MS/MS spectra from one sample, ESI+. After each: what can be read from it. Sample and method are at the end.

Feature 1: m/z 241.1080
top (over 60%)	167.0710 [C9H11O3+ (C3H6O2 lost)]
high (25 to 60%)	107.0500 [C7H7O+]
mid (5 to 25%)	58.0663,81.0710 [C6H9+],93.0709 [C7H9+],95.0501 [C6H7O+],95.0866 [C7H11+],99.0449 [C5H7O2+],107.0865 [C8H11+],119.0863 [C9H11+],121.0656 [C8H9O+],121.1019,123.0812,163.1125 [C11H15O+ (CH2O4 lost)],168.0743,181.0867 [C10H13O3+ (C2H4O2 lost)],181.1226,205.1233,223.1329
low (up to 5%)	83.0502,109.0656 [C7H9O+],109.1021 [C8H13+],113.0605,125.0968 [C8H13O+],135.0812,135.1176,137.0967,139.0759 [C8H11O2+],145.1016,149.0605,159.1174,163.0759 [C10H11O2+ (C2H6O3 lost)],177.1284,195.1020 [C11H15O3+ (CH2O2 lost)],195.1181,195.1388
Which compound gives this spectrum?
C12H17O5+; most likely C12H16O5 as [M+H]+. No structure assigned. (p = 0.83). RT = 415 s.
Possible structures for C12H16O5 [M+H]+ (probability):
  methyl 3-[5-(3-methoxy-3-oxopropyl)furan-2-yl]propanoate, COC(=O)CCc1ccc(CCC(=O)OC)o1: 10%
  not listed: 90%

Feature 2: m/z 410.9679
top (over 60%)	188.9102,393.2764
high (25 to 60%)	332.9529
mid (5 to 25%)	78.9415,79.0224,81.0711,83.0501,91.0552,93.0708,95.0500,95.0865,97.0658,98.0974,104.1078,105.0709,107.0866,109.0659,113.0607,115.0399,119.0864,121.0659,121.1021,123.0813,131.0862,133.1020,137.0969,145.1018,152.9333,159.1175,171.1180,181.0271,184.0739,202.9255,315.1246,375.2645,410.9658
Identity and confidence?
Small ions: 171.1180 C13H15+, 159.1175 C12H15+, 145.1018 C11H13+, 137.0969 C9H13O+, 131.0862 C10H11+, 121.0659 C8H9O+, 119.0864 C9H11+, 115.0399 C5H7O3+, 113.0607 C6H9O2+, 109.0659 C7H9O+, 107.0866 C8H11+, 105.0709 C8H9+, 104.1078 C5H14NO+, 98.0974 C6H12N+, 97.0658 C6H9O+, 95.0865 C7H11+, 95.0500 C6H7O+, 93.0708 C7H9+, 91.0552 C7H7+, 83.0501 C5H7O+, 81.0711 C6H9+. No confident formula. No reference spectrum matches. RT = 408 s

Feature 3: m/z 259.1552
top (over 60%)	97.1022 [C7H13+],125.0969 [C8H13O+]
high (25 to 60%)	83.0866 [C6H11+],107.0865 [C8H11+],189.1130 [C9H17O4+ (C4H6O lost)],203.1285 [C10H19O4+ (C3H4O lost)],259.1544 [C13H23O5+ precursor]
mid (5 to 25%)	55.0554 [C4H7+],57.0347 [C3H5O+],67.0554 [C5H7+],69.0346 [C4H5O+],69.0709 [C5H9+],79.0554 [C6H7+],81.0710 [C6H9+],93.0709 [C7H9+],109.1021 [C8H13+],126.1001,135.0811,153.0917 [C9H13O2+],157.1022 [C12H13+],157.1227 [C9H17O2+],171.1022 [C9H15O3+ (C4H8O2 lost)],171.1175,185.1332,199.1129,213.1276,242.0818
low (up to 5%)	101.0608,111.0811,143.0862 [C11H11+],143.1073 [C8H15O2+],185.0968,213.0924,214.0867,241.0862,241.1236
What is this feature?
C13H23O5+; most likely C13H22O5 as [M+H]+. No structure assigned. (p = 0.86). RT = 396 s.
Possible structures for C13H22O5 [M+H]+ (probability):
  COC(=O)CCCCCCCC(=O)OCC1CO1 (in silico): 5%
  9-[(3-methyloxiran-2-yl)methoxy]-9-oxononanoic acid, CC1OC1COC(=O)CCCCCCCC(=O)O: 4%
  10-(oxiran-2-ylmethoxy)-10-oxodecanoic acid, O=C(O)CCCCCCCCC(=O)OCC1CO1: 3%
  not listed: 88%

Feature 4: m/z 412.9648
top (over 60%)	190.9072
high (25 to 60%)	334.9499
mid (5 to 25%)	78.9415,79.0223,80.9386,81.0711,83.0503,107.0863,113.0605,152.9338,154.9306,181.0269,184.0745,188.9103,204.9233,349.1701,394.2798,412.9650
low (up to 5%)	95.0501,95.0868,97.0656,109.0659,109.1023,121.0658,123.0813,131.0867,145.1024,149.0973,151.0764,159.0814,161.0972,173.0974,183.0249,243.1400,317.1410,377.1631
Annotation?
Small ions: 113.0605 C6H9O2+, 107.0863 C8H11+, 83.0503 C5H7O+, 81.0711 C6H9+. No confident formula. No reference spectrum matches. RT = 407 s

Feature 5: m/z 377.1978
top (over 60%)	81.0709 [C6H9+],93.0709 [C7H9+],95.0867 [C7H11+],107.0865 [C8H11+],109.0658 [C7H9O+],119.0863 [C9H11+],123.0813,171.1170 [C13H15+],271.1343 [C17H19O3+],285.1500 [C18H21O3+ (C3H8O3 lost)],313.1447 [C19H21O4+ (C2H8O2 lost)],317.1403 [C18H21O5+ (C3H8O lost)],331.1552 [C19H23O5+ (C2H6O lost)],341.1393,359.1490,359.1890 [C21H27O5+ (H2O lost)],377.1989 [C21H29O6+ precursor]
high (25 to 60%)	83.0502 [C5H7O+],95.0501 [C6H7O+],105.0708 [C8H9+],121.1020,133.1017,145.1017 [C11H13+],147.1174 [C11H15+],157.1020 [C12H13+],159.1179 [C12H15+],169.1015 [C13H13+],173.0966 [C12H13O+],183.1178 [C14H15+],215.1076 [C14H15O2+],243.1396 [C16H19O2+],253.1245,257.1185 [C16H17O3+],299.1283 [C18H19O4+ (C3H10O2 lost)],313.1811 [C20H25O3+ (CH2O2 + H2O lost)],331.1912 [C20H27O4+ (CH2O2 lost)]
Best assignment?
C21H29O6+; most likely C21H28O6 as [M+H]+. No structure assigned. (p = 0.92). RT = 423 s

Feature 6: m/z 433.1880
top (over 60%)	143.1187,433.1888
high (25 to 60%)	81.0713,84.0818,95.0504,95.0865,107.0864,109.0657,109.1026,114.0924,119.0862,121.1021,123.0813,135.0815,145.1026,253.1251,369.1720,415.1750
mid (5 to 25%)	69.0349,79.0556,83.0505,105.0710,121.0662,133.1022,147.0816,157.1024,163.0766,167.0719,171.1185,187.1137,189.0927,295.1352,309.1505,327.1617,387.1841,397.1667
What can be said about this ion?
Mass differences fit 2 H2O to 397.1667, CH2O2 to 387.1841, CH2O2 + H2O to 369.1720, C6H12O6 to 253.1251. Small ions: 171.1185 C13H15+, 167.0719 C9H11O3+, 157.1024 C12H13+, 145.1026 C11H13+, 121.0662 C8H9O+, 119.0862 C9H11+, 114.0924 C6H12NO+, 109.1026 C8H13+, 109.0657 C7H9O+, 107.0864 C8H11+, 105.0710 C8H9+, 95.0865 C7H11+, 95.0504 C6H7O+, 84.0818 C5H10N+, 79.0556 C6H7+. No confident formula. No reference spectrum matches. RT = 407 s

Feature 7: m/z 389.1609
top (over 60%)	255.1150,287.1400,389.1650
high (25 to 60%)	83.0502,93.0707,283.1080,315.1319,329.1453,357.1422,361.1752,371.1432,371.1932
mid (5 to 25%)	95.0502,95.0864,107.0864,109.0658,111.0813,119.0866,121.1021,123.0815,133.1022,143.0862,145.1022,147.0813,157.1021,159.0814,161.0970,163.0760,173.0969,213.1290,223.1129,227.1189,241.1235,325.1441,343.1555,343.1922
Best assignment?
Mass differences fit CH2O2 to 343.1555, CH2O2 + H2O to 325.1441, C6H8O6 to 213.1290. Small ions: 157.1021 C12H13+, 145.1022 C11H13+, 143.0862 C11H11+, 119.0866 C9H11+, 111.0813 C7H11O+, 109.0658 C7H9O+, 107.0864 C8H11+, 95.0864 C7H11+, 95.0502 C6H7O+, 93.0707 C7H9+, 83.0502 C5H7O+. No confident formula. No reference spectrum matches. RT = 413 s

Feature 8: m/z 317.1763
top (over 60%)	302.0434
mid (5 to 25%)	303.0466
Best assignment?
Ion formula probably C19H25O4+. Possibly formed in the source. RT = 434 s

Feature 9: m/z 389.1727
top (over 60%)	255.1149 [C15H15N2O2+],287.1404 [C16H19N2O3+]
high (25 to 60%)	283.1083 [C16H15N2O3+],315.1329,329.1463,361.1770 [C19H25N2O5+ (CO lost)]
mid (5 to 25%)	69.0710 [C5H9+],81.0710 [C6H9+],83.0502 [C5H7O+],93.0710 [C7H9+],95.0502 [C6H7O+],95.0864 [C7H11+],97.0658 [C6H9O+],109.0656 [C7H9O+],119.0865 [C9H11+],121.1021,123.0811,125.0603 [C7H9O2+],133.1018,142.1596,149.0967 [C10H13O+],151.0757 [C9H11O2+],157.1019 [C12H13+],159.0810 [C11H11O+],171.1173 [C13H15+],209.1341 [C16H17+],227.1189 [C14H15N2O+],241.1236 [C16H17O2+],255.1393 [C17H19O2+],297.1497 [C19H21O3+ (CH4N2O3 lost)],325.1811,343.1561,343.1924,357.1445,371.1524,371.1937
Which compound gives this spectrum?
Ion formula probably C20H25N2O6+. (p = 0.55). RT = 411 s.
Possible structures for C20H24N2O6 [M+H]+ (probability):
  COC(=O)CCc1c(-c2[nH]c(C=O)c(C)c2CCC(=O)OC)[nH]c(C=O)c1C: 9%
  COC(=O)CCc1c(C=O)[nH]c(-c2[nH]c(C=O)c(CCC(=O)OC)c2C)c1C: 9%
  not listed: 82%

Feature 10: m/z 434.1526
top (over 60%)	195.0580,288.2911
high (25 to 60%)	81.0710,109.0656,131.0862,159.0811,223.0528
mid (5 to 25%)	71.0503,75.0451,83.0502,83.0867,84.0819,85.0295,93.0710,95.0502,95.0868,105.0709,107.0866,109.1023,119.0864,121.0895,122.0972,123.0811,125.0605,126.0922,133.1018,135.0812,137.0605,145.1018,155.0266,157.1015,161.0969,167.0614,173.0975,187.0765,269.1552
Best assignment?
Small ions: 157.1015 C12H13+, 145.1018 C11H13+, 131.0862 C10H11+, 126.0922 C7H12NO+, 125.0605 C7H9O2+, 122.0972 C8H12N+, 119.0864 C9H11+, 109.1023 C8H13+, 109.0656 C7H9O+, 107.0866 C8H11+, 105.0709 C8H9+, 95.0868 C7H11+, 95.0502 C6H7O+, 93.0710 C7H9+, 85.0295 C4H5O2+, 84.0819 C5H10N+, 83.0867 C6H11+, 83.0502 C5H7O+, 81.0710 C6H9+, 75.0451 C3H7O2+, 71.0503 C4H7O+. No confident formula. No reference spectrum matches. RT = 441 s

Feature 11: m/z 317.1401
top (over 60%)	213.2050,229.1832
high (25 to 60%)	212.2020,214.1595,230.1869,257.1275,271.1347 [C17H19O3+ (CH2O2 lost)],271.1703,285.1233,299.1350,299.1617
mid (5 to 25%)	55.0553 [C4H7+],81.0709 [C6H9+],93.0706 [C7H9+],95.0867 [C7H11+],97.0656 [C6H9O+],105.0708 [C8H9+],107.0868 [C8H11+],109.1022 [C8H13+],119.0863 [C9H11+],130.1231,133.1018,135.0810,143.0858 [C11H11+],145.1021 [C11H13+],157.1018 [C12H13+],159.1174 [C12H15+],171.1173 [C13H15+],173.0974 [C12H13O+],183.1176 [C14H15+],197.1335 [C15H17+],211.1137 [C15H15O+],215.1074 [C14H15O2+],229.1238 [C15H17O2+ (C3H4O3 lost)],243.1374,289.1466 [C17H21O4+ (CO lost)]
Annotation?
Ion formula probably C18H21O5+. (p = 0.82). RT = 398 s

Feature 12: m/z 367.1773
top (over 60%)	303.1971,321.2076,349.2029
high (25 to 60%)	107.0865 [C8H11+],319.1918
mid (5 to 25%)	69.0710 [C5H9+],81.0711 [C6H9+],93.0709 [C7H9+],95.0865 [C7H11+],97.0658 [C6H9O+],99.0452 [C5H7O2+],105.0709 [C8H9+],109.0656 [C7H9O+],109.1020 [C8H13+],119.0863 [C9H11+],121.0657 [C8H9O+],123.0811,133.0656 [C9H9O+],135.0812,145.1019 [C11H13+],149.0964 [C10H13O+],157.1023 [C12H13+],159.1177 [C12H15+],161.0969 [C11H13O+],173.0972 [C12H13O+],175.1127 [C12H15O+],189.1284 [C13H17O+],201.1278 [C14H17O+],215.1086 [C14H15O2+],243.1393 [C16H19O2+],275.2020,285.1862,303.1608 [C18H23O4+ (CH2O2 + H2O lost)],331.1907,349.1658 [C19H25O6+ (H2O lost)],350.2049
What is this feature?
C19H27O7+; most likely C19H26O7 as [M+H]+. No structure assigned. (p = 0.78). RT = 417 s

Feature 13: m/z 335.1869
top (over 60%)	229.1236 [C15H17O2+],271.1344 [C17H19O3+ (C2H8O2 lost)],289.1453 [C17H21O4+ (C2H6O lost)],317.1399,317.1770 [C19H25O4+ (H2O lost)],335.1873 [C19H27O5+ precursor]
high (25 to 60%)	81.0709 [C6H9+],83.0502 [C5H7O+],93.0709 [C7H9+],95.0865 [C7H11+],105.0708 [C8H9+],107.0864 [C8H11+],109.0657 [C7H9O+],109.1021 [C8H13+],119.0863 [C9H11+],123.0814,133.1016,135.0811,145.1018 [C11H13+],157.1020 [C12H13+],159.1178 [C12H15+],161.0969 [C11H13O+],171.1176 [C13H15+],173.0972 [C12H13O+],187.1127 [C13H15O+],201.1285 [C14H17O+],215.1079 [C14H15O2+],243.1388 [C16H19O2+ (C3H8O3 lost)],257.1188 [C16H17O3+ (C3H10O2 lost)],271.1701 [C18H23O2+ (CH2O2 + H2O lost)],275.1298 [C16H19O4+ (C3H8O lost)],289.1811 [C18H25O3+ (CH2O2 lost)],290.2126,299.1290,299.1662 [C19H23O3+ (2 H2O lost)],318.2087
What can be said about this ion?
Composition C19H27O5+; not identified further. (p = 1.00). RT = 421 s

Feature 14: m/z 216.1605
top (over 60%)	184.1341 [C10H18NO2+ (CH4O lost)]
high (25 to 60%)	121.1020,139.1124 [C9H15O+ (C2H7NO2 lost)],155.0710,173.0821
mid (5 to 25%)	55.0554 [C4H7+],67.0553 [C5H7+],69.0710 [C5H9+],81.0709 [C6H9+],83.0502 [C5H7O+],93.0708 [C7H9+],95.0865 [C7H11+],97.0659 [C6H9O+],97.1021 [C7H13+],100.0766 [C5H10NO+],101.0606 [C5H9O2+],107.0865 [C8H11+],111.0449 [C6H7O2+],111.1178 [C8H15+],119.0863 [C9H11+ (C2H11NO3 lost)],129.0554 [C6H9O3+ (C5H13N lost)],131.0862 [C10H11+ (CH11NO3 lost)],138.1283 [C9H16N+ (C2H6O3 lost)],143.0862,145.1020 [C11H13+ (H9NO3 lost)],149.0968 [C10H13O+ (CH9NO2 lost)],156.1391 [C9H18NO+ (C2H4O2 lost)],157.1019,171.0807,171.1177,173.0968,175.0763,175.1125,185.1375,189.0917,199.1131
Identity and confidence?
C11H22NO3+; most likely C11H21NO3 as [M+H]+. No structure assigned. (p = 0.83). RT = 421 s

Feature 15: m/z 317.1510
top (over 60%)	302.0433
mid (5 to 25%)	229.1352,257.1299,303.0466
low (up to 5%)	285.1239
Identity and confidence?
Ion formula probably C17H21N2O4+. A better scan would help confirm this. RT = 441 s

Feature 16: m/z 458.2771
top (over 60%)	216.1241 [C10H18NO4+],244.1554 [C12H22NO4+],458.2795 [C23H40NO8+ precursor]
high (25 to 60%)	123.1177 [C9H15+],159.0665 [C7H11O4+]
mid (5 to 25%)	67.0555 [C5H7+],81.0710 [C6H9+],83.0504 [C5H7O+],84.0819 [C5H10N+],93.0710 [C7H9+],95.0503 [C6H7O+],95.0864 [C7H11+],99.0452 [C5H7O2+],101.0243 [C4H5O3+],102.0923 [C5H12NO+],107.0868 [C8H11+],109.0656 [C7H9O+],115.0399 [C5H7O3+],121.1017,135.0817,145.0503 [C6H9O4+],202.1086 [C9H16NO4+],217.1259,245.1592
low (up to 5%)	59.0504 [C3H7O+],69.0349 [C4H5O+],97.0660 [C6H9O+],121.0660 [C8H9O+],123.0817,133.1021,159.0811 [C11H11O+],175.0763 [C11H11O2+],177.0925 [C11H13O2+],189.0923 [C12H13O2+],242.1401 [C12H20NO4+],441.1960
Annotation?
[M+H]+ of C23H39NO8; best candidate, uncertain: CCCOC(=O)CCC(=O)OC1CC(C)(C)N(CCOC(=O)CCC(=O)OC)C(C)(C)C1. Likely class: Carboxylic acids and derivatives. (p = 0.61). RT = 387 s.
Possible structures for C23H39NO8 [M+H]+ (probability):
  CCCOC(=O)CCC(=O)OC1CC(C)(C)N(CCOC(=O)CCC(=O)OC)C(C)(C)C1: 61%
  not listed: 39%

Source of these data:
Listed for the study as a whole: Synechococcus, environmental samples
MS platform: Q Exactive
Run details: method: Pos mode, MS2
Title: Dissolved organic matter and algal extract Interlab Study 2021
